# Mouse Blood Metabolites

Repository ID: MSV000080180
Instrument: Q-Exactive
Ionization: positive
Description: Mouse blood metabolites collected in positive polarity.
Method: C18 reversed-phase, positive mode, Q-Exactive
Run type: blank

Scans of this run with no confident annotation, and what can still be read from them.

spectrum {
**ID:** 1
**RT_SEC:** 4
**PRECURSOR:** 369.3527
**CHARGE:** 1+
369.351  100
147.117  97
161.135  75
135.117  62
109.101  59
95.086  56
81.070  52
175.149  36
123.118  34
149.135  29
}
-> [M+H-2H2O]+ of C27H48O2; a weak lead is 5-beta-cholestan-3-beta,6-beta-diol, CC(C)CCCC(C)C1CCC2C3CC(O)C4CC(O)CCC4(C)C3CCC12C or something close to it. Class: Steroids and steroid derivatives. (p = 0.67).
Chance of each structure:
Cholesterol, CC(C)CCCC(C)C1CCC2C3CC=C4CC(O)CCC4(C)C3CCC12C as [M+H-H2O]+: 0.30
5-beta-cholestan-3-beta,6-beta-diol, CC(C)CCCC(C)C1CCC2C3CC(O)C4CC(O)CCC4(C)C3CCC12C as [M+H-2H2O]+: 0.05
not listed: 0.65
Fragment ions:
81.070: C6H9+
95.086: C7H11+
109.101: C8H13+
135.117: C10H15+
147.117: C11H15+
175.149: C13H19+
369.351: C27H45+ precursor

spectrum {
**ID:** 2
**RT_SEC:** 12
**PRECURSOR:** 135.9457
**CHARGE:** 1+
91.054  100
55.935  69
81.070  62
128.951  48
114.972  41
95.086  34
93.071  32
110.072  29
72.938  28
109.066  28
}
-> Formula: undetermined. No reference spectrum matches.

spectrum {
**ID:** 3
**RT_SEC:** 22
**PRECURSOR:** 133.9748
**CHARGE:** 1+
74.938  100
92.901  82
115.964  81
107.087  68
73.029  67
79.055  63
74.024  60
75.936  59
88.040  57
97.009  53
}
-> Losses from the precursor: H2O to 115.964. Formula: undetermined. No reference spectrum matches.

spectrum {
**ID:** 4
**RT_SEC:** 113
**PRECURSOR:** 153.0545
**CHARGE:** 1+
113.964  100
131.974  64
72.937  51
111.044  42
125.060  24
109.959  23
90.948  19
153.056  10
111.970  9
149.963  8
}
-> The ion is C8H9O3+. Some main peaks are unassigned, so the spectrum may be mixed.

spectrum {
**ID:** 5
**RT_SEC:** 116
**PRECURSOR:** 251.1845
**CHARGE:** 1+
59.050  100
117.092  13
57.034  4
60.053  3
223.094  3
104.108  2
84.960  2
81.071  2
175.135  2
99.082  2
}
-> Tentatively Tetrapropylene glycol, CC(O)COC(C)COC(C)COC(C)CO (C12H26O5, [M+H]+). Class: Organooxygen compounds. (p = 0.52).
Chance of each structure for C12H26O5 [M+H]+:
Tetrapropylene glycol, CC(O)COC(C)COC(C)COC(C)CO: 0.52
CC(O)COCC(C)OC(C)COCC(C)O: 0.07
1-[2-[2-(2-hydroxypropoxy)propoxy]propoxy]propan-2-ol, CC(O)COCC(C)OCC(C)OCC(C)O: 0.06
3-[3-[3-(3-hydroxypropoxy)propoxy]propoxy]propan-1-ol, OCCCOCCCOCCCOCCCO: 0.04
not listed: 0.31
Fragment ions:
59.050: C3H7O+

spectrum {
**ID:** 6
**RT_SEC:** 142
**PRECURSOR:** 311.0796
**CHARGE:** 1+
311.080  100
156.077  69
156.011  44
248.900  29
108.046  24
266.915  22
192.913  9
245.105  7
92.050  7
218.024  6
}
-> Tentatively Sulfadimethoxine, COc1cc(NS(=O)(=O)c2ccc(N)cc2)nc(OC)n1 (C12H14N4O4S, [M+H]+). Class: Benzene and substituted derivatives. (p = 0.55).
Chance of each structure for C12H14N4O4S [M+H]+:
Sulfadimethoxine, COc1cc(NS(=O)(=O)c2ccc(N)cc2)nc(OC)n1: 0.55
sulphamoprine, COc1cc(OC)nc(NS(=O)(=O)c2ccc(N)cc2)n1: 0.26
Sulfadoxine, COc1ncnc(NS(=O)(=O)c2ccc(N)cc2)c1OC: 0.09
not listed: 0.10
Fragment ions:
92.050: C6H6N+
156.011: C6H6NO2S+
156.077: C6H10N3O2+
311.080: C12H15N4O4S+ precursor

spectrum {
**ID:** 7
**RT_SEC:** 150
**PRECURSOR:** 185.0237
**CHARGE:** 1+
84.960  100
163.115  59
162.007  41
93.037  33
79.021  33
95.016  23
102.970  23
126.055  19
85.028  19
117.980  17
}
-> Formula: undetermined. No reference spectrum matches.

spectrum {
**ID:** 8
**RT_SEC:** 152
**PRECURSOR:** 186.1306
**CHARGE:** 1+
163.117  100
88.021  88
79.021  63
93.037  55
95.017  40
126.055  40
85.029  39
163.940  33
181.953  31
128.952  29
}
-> Best ion formula, uncertain: C10H20NS+. Some main peaks are unassigned, so the spectrum may be mixed.

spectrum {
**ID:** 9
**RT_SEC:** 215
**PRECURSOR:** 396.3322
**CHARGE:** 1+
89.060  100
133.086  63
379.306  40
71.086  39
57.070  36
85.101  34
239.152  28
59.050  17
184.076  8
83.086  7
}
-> [M+NH4]+ of C20H42O6; a weak lead is 2-[2-[2-[2-(2-decoxyethoxy)ethoxy]ethoxy]ethoxy]ethanol, CCCCCCCCCCOCCOCCOCCOCCOCCO or something close to it. Class: Organooxygen compounds. (p = 0.50).
Chance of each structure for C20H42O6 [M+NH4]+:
2-[2-[2-[2-(2-decoxyethoxy)ethoxy]ethoxy]ethoxy]ethanol, CCCCCCCCCCOCCOCCOCCOCCOCCO: 0.50
CCCCC(C)CCCCOCCOCCOCCOCCOCCO: 0.06
CCCCCCC(C)CCOCCOCCOCCOCCOCCO: 0.05
CC(C)CCCCCCCOCCOCCOCCOCCOCCO: 0.04
CCCCCC(C)CCCOCCOCCOCCOCCOCCO: 0.04
not listed: 0.31
Fragment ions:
57.070: C4H9+
59.050: C3H7O+
71.086: C5H11+
83.086: C6H11+
85.101: C6H13+
89.060: C4H9O2+
133.086: C6H13O3+
379.306: C20H43O6+

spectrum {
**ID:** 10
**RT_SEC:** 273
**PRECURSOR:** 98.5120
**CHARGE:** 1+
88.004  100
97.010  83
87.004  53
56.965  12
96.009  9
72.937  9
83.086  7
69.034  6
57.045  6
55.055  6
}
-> Formula: undetermined. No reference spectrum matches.

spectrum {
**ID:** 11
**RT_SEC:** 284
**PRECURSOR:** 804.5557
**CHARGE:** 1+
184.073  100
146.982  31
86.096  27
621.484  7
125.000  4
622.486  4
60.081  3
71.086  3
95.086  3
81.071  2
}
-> Best ion formula, uncertain: C44H80NNaO8P+. Class: Glycerophospholipids. (p = 0.88).
Fragment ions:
86.096: C5H12N+
146.982: C2H5NaO4P+

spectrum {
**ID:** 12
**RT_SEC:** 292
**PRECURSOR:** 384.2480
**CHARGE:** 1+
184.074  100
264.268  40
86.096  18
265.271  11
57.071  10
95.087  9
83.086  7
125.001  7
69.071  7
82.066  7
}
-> Small ions: 95.087 C7H11+, 86.096 C5H12N+, 83.086 C6H11+, 82.066 C5H8N+, 69.071 C5H9+, 57.071 C4H9+. Formula: undetermined. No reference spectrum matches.

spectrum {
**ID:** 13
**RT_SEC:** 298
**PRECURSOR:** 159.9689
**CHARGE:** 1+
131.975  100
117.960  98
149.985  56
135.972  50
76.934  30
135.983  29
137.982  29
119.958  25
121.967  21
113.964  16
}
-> Reads as inorganic or metal-containing ion. (p = 0.80)

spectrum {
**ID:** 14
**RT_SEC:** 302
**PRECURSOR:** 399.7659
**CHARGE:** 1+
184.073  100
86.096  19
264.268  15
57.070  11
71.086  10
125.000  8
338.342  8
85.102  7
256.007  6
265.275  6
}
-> Small ions: 86.096 C5H12N+, 85.102 C6H13+, 71.086 C5H11+, 57.070 C4H9+. Formula: undetermined. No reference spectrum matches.

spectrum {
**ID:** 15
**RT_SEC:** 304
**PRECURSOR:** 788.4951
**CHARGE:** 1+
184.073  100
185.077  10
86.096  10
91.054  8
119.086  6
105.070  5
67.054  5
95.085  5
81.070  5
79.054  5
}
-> Small ions: 119.086 C9H11+, 105.070 C8H9+, 95.085 C7H11+, 91.054 C7H7+, 86.096 C5H12N+, 67.054 C5H7+. Formula: undetermined. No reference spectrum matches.

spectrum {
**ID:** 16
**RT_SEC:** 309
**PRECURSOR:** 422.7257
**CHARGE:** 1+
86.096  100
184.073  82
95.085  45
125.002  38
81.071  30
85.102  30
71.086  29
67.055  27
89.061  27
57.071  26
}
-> Small ions: 95.085 C7H11+, 89.061 C4H9O2+, 86.096 C5H12N+, 85.102 C6H13+, 81.071 C6H9+, 71.086 C5H11+, 67.055 C5H7+, 57.071 C4H9+. Often a marker: 89.061 (polyethylene glycol unit); isomers are possible. Formula: undetermined. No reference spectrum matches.

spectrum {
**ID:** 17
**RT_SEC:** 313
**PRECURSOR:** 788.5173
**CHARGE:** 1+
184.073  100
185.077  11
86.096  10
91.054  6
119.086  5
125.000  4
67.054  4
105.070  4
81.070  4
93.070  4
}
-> Best ion formula, uncertain: C43H76NNaO8P+. Class: Glycerophospholipids. This ion alone may not settle the call. (p = 0.85).
Fragment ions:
67.054: C5H7+
86.096: C5H12N+
91.054: C7H7+
119.086: C9H11+

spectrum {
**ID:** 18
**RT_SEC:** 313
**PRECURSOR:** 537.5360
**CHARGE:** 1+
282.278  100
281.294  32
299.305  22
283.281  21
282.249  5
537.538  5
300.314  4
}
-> [M+H]+ of C34H68N2O2; a weak lead is N-[2-(hexadecanoylamino)ethyl]hexadecanamide, CCCCCCCCCCCCCCCC(=O)NCCNC(=O)CCCCCCCCCCCCCCC or something close to it. Class: Fatty Acyls. (p = 0.68).
Chance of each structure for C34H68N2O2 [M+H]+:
N-[2-(hexadecanoylamino)ethyl]hexadecanamide, CCCCCCCCCCCCCCCC(=O)NCCNC(=O)CCCCCCCCCCCCCCC: 0.68
not listed: 0.32
Fragment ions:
281.294: C18H37N2+
282.278: C18H36NO+
299.305: C18H39N2O+
537.538: C34H69N2O2+ precursor

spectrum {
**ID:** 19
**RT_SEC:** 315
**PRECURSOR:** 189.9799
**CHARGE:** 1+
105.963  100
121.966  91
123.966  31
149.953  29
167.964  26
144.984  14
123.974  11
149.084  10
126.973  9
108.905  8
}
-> Reads as inorganic or metal-containing ion. (p = 0.80)

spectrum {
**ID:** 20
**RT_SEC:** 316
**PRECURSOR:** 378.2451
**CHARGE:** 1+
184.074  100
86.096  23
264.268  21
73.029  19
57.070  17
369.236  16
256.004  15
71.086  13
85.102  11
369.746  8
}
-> Small ions: 86.096 C5H12N+, 85.102 C6H13+, 73.029 C3H5O2+, 71.086 C5H11+, 57.070 C4H9+. Formula: undetermined. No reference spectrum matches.

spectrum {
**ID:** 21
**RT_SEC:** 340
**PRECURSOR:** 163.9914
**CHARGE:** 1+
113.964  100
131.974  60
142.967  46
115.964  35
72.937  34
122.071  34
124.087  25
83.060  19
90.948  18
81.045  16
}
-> Probably not a sample metabolite as such: iron adduct ion, FeC5H6N3+. (p = 0.82)

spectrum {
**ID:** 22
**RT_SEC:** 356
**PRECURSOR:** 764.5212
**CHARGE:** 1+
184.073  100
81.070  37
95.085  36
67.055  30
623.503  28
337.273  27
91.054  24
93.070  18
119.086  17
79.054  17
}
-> Best ion formula, uncertain: C43H75NO8P+. Class: Glycerophospholipids. (p = 0.76).
Fragment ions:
67.055: C5H7+
79.054: C6H7+
81.070: C6H9+
91.054: C7H7+
93.070: C7H9+
95.085: C7H11+
119.086: C9H11+
184.073: C5H15NO4P+
337.273: C21H37O3+
623.503: C41H67O4+

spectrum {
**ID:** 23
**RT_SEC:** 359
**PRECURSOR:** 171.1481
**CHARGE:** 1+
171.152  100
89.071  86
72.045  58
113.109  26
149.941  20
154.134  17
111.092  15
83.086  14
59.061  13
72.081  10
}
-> Small ions: 111.092 C6H11N2+, 89.071 C3H9N2O+, 83.086 C6H11+, 72.081 C4H10N+, 72.045 C3H6NO+, 59.061 C2H7N2+. Formula: undetermined. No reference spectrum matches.

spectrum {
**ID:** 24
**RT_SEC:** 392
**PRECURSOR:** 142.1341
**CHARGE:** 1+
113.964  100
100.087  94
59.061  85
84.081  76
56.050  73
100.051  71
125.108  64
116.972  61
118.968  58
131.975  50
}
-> The ion is C7H16N3+. (p = 0.96).
Fragment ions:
56.050: C3H6N+
59.061: C2H7N2+
84.081: C5H10N+
100.087: C4H10N3+
125.108: C7H13N2+

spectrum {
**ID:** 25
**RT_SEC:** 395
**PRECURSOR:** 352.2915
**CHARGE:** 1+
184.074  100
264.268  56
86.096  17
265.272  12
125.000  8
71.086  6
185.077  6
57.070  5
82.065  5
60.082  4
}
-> Small ions: 86.096 C5H12N+, 82.065 C5H8N+, 71.086 C5H11+, 57.070 C4H9+. Formula: undetermined. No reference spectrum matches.

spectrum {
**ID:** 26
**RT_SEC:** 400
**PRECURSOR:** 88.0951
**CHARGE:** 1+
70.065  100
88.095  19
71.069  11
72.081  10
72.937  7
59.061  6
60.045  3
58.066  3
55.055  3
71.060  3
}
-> Formula: undetermined. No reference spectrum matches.

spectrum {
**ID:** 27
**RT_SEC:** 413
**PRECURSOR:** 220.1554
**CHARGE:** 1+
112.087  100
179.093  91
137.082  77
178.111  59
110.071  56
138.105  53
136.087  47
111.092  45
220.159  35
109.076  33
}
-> Best ion formula, uncertain: C11H18N5+. (p = 0.52).
Fragment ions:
109.076: C6H9N2+
110.071: C5H8N3+
111.092: C6H11N2+
112.087: C5H10N3+
136.087: C7H10N3+
137.082: C6H9N4+

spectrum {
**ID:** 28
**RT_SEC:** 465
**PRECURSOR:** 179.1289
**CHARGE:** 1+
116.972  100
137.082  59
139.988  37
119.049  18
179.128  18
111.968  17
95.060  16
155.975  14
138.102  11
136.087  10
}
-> Best ion formula, uncertain: C9H15N4+. Some main peaks are unassigned, so the spectrum may be mixed.

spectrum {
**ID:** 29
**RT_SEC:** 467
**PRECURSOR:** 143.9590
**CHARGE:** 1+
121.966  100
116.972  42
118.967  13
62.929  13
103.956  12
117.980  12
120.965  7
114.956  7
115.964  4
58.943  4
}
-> Reads as inorganic or metal-containing ion. (p = 0.80)

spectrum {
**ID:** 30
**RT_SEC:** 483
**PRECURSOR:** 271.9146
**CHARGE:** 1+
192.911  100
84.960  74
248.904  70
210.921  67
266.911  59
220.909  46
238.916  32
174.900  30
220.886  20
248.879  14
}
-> Reads as inorganic or metal-containing ion. (p = 0.80)

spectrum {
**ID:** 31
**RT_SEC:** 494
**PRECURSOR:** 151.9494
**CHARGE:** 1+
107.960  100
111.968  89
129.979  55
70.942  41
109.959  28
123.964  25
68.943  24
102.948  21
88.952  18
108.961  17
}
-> Reads as inorganic or metal-containing ion. (p = 0.80)
